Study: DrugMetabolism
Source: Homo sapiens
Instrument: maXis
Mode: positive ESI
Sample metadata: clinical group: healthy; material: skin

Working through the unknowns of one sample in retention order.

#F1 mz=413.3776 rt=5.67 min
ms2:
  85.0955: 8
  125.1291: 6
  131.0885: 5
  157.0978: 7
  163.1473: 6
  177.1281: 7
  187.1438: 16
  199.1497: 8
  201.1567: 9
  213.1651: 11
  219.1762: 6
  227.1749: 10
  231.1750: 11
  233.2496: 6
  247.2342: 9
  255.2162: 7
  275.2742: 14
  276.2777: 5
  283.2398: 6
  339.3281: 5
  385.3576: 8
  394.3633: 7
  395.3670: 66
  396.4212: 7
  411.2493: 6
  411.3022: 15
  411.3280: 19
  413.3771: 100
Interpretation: Best ion formula, uncertain: C29H49O+.

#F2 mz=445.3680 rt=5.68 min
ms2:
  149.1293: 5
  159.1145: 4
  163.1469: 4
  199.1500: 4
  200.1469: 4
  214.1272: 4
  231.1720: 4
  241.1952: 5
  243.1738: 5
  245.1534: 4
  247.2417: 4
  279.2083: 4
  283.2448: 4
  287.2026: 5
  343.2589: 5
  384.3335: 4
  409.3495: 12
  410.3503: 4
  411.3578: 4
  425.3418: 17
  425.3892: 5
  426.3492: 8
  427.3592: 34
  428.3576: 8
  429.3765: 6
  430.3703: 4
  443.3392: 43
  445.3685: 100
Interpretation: Best ion formula, uncertain: C29H49O3+.

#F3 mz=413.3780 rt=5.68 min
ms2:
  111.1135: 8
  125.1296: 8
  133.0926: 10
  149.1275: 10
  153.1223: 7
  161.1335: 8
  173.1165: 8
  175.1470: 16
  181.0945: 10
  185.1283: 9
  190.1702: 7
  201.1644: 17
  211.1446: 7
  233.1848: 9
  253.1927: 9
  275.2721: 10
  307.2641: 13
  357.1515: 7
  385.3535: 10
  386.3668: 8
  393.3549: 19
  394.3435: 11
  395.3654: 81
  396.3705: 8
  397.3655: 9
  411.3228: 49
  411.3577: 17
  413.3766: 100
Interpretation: Best ion formula, uncertain: C29H49O+.

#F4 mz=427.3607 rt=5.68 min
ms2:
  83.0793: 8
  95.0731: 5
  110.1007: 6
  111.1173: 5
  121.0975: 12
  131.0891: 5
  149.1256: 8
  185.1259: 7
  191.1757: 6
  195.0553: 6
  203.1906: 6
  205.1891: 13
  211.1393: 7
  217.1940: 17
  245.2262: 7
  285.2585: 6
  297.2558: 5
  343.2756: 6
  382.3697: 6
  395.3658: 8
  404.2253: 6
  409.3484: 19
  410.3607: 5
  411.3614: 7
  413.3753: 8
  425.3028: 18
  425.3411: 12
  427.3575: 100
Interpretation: Best ion formula, uncertain: C29H47O2+. This scan alone may not settle the call.

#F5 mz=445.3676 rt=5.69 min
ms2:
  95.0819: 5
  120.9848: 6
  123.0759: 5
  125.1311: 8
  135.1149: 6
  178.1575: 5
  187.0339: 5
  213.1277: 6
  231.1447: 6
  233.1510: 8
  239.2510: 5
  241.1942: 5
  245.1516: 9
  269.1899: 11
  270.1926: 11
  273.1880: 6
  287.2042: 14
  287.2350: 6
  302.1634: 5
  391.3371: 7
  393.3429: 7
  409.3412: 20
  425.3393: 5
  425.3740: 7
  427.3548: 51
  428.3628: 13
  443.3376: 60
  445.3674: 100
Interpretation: Best ion formula, uncertain: C29H49O3+.

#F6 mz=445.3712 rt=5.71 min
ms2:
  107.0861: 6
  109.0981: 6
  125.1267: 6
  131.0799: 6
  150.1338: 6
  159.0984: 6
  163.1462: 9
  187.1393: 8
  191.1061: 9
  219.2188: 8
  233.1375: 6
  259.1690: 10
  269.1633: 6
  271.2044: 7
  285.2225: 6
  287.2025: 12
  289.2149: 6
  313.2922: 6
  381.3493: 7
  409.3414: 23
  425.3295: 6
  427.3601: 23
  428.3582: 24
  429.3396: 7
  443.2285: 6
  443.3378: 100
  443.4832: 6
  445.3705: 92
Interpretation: Ion formula C29H49O3+; adduct and structure open. This scan alone may not settle the call.

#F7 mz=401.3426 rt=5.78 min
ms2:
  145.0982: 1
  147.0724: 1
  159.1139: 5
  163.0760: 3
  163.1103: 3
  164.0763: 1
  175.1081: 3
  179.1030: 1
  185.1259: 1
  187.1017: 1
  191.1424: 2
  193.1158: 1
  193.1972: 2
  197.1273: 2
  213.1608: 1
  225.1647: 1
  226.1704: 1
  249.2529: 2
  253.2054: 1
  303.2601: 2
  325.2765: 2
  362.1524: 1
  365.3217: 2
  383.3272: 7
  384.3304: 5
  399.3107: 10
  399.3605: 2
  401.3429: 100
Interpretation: Best ion formula, uncertain: C27H45O2+.

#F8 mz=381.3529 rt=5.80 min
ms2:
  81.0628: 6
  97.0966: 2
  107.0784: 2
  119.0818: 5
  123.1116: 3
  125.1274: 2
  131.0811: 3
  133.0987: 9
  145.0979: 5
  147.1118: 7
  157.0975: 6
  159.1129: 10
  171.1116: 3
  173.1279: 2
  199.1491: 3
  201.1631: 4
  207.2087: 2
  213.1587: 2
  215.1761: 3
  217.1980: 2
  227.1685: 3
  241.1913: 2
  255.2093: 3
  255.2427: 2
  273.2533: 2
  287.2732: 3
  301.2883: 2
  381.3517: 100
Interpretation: Best ion formula, uncertain: C28H45+. This scan alone may not settle the call.

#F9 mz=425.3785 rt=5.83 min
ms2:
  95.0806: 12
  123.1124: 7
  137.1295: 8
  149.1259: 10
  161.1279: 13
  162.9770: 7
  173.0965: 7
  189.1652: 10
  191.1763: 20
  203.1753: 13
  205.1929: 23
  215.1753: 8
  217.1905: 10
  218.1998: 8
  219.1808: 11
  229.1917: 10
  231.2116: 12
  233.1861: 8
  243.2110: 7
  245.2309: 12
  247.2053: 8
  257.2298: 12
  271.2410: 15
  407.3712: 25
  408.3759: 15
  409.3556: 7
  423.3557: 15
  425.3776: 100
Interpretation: Ion formula C30H49O+; adduct and structure open.

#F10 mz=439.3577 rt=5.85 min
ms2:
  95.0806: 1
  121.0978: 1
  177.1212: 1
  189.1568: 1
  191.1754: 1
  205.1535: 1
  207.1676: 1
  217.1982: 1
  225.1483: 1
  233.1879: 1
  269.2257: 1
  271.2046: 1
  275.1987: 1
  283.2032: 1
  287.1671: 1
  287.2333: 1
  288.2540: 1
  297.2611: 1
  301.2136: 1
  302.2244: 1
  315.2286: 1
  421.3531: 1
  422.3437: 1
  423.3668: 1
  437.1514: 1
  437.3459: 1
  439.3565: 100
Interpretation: Best ion formula, uncertain: C30H47O2+. This scan alone may not settle the call.

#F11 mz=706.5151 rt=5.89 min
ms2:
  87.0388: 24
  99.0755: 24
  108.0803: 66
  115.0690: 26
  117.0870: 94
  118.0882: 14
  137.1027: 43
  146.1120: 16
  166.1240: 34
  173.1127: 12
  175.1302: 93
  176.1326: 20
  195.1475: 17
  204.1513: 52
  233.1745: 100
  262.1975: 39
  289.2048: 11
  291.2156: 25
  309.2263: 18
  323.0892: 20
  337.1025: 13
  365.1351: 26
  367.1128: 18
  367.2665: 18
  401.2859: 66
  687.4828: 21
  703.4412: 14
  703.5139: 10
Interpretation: Best ion formula, uncertain: C41H73NO6P+. Another ion of the same compound would help confirm this.

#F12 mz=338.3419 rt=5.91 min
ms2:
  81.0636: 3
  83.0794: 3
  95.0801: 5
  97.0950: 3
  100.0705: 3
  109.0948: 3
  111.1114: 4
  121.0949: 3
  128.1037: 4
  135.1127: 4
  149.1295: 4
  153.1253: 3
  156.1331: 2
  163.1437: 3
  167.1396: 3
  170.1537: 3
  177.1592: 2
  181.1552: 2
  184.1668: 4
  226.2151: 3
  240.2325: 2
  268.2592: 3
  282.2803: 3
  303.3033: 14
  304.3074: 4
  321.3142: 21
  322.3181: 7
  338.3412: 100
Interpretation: Ion formula C22H44NO+; adduct and structure open. This scan alone may not settle the call.

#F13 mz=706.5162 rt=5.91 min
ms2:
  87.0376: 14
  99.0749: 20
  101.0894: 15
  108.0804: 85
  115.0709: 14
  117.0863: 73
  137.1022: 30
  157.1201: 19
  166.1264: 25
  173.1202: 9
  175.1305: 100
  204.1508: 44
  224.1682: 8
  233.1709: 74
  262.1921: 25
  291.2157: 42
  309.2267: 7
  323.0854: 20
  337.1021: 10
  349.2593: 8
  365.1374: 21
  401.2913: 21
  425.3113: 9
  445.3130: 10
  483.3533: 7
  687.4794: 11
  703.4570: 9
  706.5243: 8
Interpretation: Best ion formula, uncertain: C41H73NO6P+. Another ion of the same compound would help confirm this.

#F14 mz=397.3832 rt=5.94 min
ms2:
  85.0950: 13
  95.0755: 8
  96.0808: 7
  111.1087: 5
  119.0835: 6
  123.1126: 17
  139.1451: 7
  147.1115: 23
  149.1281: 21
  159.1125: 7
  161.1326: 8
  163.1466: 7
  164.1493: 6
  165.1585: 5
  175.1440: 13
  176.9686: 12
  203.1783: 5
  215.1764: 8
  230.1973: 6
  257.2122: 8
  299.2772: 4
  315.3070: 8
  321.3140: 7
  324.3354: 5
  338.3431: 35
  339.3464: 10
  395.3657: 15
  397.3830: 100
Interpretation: Best ion formula, uncertain: C29H49+. Much of the strong signal is not assigned to this ion.

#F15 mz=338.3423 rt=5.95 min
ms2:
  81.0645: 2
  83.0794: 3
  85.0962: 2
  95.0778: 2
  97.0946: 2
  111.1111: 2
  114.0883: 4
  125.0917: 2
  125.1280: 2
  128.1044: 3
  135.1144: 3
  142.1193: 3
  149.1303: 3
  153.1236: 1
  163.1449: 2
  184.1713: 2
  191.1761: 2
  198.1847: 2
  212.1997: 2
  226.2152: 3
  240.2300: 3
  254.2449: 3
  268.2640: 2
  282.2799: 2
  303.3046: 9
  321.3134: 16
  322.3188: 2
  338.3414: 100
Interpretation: Tentatively the lipid FA 22:1 amide (C22H43NO, [M+H]+). Estimated probability 0.58.
Assigned peaks: 338.3414 = C22H44NO+ (precursor); 321.3134 = C22H41O+; 303.3046 = C22H39+; 282.2799 = C18H36NO+; 268.2640 = C17H34NO+; 254.2449 = C16H32NO+; 240.2300 = C15H30NO+; 226.2152 = C14H28NO+; 212.1997 = C13H26NO+; 198.1847 = C12H24NO+; 149.1303 = C11H17+

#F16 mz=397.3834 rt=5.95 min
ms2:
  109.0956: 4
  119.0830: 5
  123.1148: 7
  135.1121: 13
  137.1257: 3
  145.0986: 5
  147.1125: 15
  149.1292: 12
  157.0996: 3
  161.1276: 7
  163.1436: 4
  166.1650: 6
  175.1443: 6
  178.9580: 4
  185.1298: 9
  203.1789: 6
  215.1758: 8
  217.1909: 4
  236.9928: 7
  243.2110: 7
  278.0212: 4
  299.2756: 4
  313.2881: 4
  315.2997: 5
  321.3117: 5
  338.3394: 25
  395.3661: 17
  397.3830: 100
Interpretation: Best ion formula, uncertain: C29H49+.

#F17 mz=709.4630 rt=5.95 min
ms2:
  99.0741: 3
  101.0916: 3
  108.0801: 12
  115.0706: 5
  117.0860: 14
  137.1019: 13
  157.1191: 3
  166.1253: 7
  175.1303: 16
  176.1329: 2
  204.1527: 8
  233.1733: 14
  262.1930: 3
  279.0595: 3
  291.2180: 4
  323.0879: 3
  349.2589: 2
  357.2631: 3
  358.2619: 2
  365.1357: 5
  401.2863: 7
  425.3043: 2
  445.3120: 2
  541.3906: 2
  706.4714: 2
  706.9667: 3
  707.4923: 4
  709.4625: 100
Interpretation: Best ion formula, uncertain: C41H66NaO8+. Another ion of the same compound would help confirm this.

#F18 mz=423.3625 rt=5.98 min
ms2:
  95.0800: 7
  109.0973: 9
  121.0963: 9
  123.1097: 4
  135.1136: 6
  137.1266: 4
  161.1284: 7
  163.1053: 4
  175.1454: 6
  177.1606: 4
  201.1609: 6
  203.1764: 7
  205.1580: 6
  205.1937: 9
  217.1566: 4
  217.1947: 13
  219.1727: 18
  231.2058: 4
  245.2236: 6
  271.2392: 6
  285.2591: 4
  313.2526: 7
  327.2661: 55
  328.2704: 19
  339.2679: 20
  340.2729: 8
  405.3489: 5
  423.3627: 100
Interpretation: Ion C30H47O+, likely [M+H]+ of C30H46O; structure open. Estimated probability 0.84.
Assigned peaks: 423.3627 = C30H47O+ (precursor); 405.3489 = C30H45+; 339.2679 = C24H35O+; 327.2661 = C23H35O+; 313.2526 = C22H33O+; 285.2591 = C21H33+; 271.2392 = C20H31+; 245.2236 = C18H29+; 219.1727 = C15H23O+; 217.1947 = C16H25+; 217.1566 = C15H21O+; 205.1937 = C15H25+; 205.1580 = C14H21O+; 203.1764 = C15H23+; 201.1609 = C15H21+

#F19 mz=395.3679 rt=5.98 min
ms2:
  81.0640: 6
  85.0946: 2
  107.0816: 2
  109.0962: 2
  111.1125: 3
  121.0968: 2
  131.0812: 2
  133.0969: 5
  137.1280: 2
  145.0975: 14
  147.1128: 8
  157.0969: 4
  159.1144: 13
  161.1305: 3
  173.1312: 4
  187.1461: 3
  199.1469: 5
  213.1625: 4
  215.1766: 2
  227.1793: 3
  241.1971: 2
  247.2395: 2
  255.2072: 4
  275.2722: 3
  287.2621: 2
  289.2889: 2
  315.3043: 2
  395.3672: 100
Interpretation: Best ion formula, uncertain: C29H47+. This scan alone may not settle the call.
